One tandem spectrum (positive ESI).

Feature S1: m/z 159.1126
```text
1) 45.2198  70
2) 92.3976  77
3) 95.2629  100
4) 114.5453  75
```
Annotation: Composition C7H15N2O2+; not identified further. A better scan would help confirm this. Some main peaks are unassigned, so the spectrum may be mixed. Retention time: 1099 s. Collision energy 50.

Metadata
Instrument: Thermo Orbitrap Exploris 240
Sample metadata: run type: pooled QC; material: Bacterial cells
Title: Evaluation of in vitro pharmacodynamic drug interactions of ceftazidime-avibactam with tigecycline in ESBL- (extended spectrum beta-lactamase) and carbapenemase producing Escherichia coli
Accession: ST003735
